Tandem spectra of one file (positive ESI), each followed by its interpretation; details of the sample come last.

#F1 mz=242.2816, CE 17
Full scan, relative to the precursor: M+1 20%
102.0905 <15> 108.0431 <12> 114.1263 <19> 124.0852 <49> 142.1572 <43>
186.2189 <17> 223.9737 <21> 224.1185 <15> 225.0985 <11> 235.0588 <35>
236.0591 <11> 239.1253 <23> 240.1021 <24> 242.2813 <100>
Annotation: Best ion formula, uncertain: C16H36N+. Retention time: 4.4 min.

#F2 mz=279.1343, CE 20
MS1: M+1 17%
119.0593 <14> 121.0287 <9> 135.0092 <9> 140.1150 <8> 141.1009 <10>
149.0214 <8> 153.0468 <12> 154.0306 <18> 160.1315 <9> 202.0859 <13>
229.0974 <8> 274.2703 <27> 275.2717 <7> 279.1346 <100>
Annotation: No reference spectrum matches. No confident formula. Fragments with one fitting formula: 119.0593 C7H7N2+. Retention time: 4.4 min.

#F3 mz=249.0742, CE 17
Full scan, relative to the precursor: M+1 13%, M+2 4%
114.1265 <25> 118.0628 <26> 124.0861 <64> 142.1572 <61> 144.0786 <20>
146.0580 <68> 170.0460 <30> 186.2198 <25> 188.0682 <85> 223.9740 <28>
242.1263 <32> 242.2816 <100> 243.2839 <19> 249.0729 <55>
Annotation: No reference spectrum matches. No confident formula. Retention time: 4.6 min.

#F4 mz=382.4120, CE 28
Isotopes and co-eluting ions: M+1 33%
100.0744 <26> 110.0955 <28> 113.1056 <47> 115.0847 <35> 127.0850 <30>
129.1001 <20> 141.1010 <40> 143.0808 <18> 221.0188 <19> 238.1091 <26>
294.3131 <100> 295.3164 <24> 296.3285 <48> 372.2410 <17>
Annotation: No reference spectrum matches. No confident formula. Fragments with one fitting formula: 115.0847 C5H11N2O+, 113.1056 C6H13N2+, 110.0955 C7H12N+. Retention time: 4.5 min.

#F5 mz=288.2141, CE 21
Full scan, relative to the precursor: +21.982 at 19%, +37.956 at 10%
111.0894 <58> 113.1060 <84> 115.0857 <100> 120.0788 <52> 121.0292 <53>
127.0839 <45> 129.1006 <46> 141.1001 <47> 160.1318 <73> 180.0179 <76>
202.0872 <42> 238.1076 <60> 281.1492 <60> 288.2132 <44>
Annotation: Best ion formula, uncertain: C15H30NO4+. A better scan would help confirm this. Some main peaks are unassigned, so the spectrum may be mixed. Retention time: 4.6 min.

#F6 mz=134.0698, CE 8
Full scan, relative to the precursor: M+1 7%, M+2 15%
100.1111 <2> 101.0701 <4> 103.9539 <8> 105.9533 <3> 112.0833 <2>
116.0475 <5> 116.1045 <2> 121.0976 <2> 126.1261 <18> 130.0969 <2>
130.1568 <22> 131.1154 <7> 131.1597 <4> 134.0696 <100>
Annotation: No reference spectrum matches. No confident formula. Retention time: 4.4 min.

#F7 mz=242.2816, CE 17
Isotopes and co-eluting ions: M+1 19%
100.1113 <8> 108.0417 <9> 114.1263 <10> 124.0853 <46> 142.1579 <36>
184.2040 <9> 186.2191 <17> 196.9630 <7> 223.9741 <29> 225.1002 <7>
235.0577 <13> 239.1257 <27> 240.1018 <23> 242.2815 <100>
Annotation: Best ion formula, uncertain: C16H36N+. Retention time: 4.3 min.

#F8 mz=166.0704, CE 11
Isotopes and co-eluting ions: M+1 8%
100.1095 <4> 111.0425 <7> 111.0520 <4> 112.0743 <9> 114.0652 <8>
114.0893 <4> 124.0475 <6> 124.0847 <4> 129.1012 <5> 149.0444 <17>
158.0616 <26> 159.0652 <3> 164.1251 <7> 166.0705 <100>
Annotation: Best ion formula, uncertain: C6H8N5O+. A better scan would help confirm this. Retention time: 4.4 min.

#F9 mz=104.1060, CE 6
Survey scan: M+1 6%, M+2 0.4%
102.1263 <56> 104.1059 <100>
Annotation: Best ion formula, uncertain: C5H14NO+. Possibly formed in the source. Retention time: 4.6 min.

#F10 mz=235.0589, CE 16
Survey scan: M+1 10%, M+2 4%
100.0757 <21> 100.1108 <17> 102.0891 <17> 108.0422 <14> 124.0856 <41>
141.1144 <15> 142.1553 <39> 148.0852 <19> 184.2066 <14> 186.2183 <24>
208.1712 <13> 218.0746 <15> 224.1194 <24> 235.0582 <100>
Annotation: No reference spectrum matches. No confident formula. Fragments with one fitting formula: 124.0856 C6H10N3+, 100.0757 C5H10NO+. Retention time: 4.4 min.

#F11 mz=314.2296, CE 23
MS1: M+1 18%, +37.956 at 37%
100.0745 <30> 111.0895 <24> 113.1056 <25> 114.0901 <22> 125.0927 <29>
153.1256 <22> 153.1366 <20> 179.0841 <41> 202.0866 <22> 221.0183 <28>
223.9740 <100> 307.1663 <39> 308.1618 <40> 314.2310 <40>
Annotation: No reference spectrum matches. No confident formula. Fragments with one fitting formula: 153.1366 C9H17N2+, 113.1056 C6H13N2+. Retention time: 4.3 min.

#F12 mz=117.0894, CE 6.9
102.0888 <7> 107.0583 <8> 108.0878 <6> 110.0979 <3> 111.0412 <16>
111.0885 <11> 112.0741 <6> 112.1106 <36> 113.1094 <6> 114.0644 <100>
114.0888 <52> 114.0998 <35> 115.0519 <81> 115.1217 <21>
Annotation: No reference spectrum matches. No confident formula. Retention time: 4.7 min.

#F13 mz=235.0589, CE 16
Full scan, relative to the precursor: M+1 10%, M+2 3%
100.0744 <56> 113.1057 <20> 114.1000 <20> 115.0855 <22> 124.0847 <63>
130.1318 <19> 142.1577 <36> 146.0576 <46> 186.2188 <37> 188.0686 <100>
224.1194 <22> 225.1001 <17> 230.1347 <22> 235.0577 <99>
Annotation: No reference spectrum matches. No confident formula. Fragments with one fitting formula: 115.0855 C5H11N2O+. Retention time: 4.6 min.

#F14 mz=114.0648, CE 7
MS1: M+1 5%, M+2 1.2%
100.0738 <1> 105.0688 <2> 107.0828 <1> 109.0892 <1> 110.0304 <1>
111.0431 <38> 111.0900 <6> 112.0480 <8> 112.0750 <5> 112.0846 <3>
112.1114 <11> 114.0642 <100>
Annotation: Best ion formula, uncertain: C4H8N3O+. Possibly formed in the source. Retention time: 4.4 min.

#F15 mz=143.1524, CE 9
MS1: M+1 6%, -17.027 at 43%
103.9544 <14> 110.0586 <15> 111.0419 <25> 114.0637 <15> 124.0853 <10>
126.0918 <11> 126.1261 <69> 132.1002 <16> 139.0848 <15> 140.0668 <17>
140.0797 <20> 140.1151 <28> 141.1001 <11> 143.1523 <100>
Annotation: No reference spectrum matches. No confident formula. Mass differences fit NH3 to 126.1261. Fragments with one fitting formula: 126.1261 C8H16N+. Retention time: 4.5 min.

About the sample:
Sample origin: Homo sapiens
MS platform: Agilent 6550 QTOF
Material: follicular fluid
Method: HILIC positive mode
Run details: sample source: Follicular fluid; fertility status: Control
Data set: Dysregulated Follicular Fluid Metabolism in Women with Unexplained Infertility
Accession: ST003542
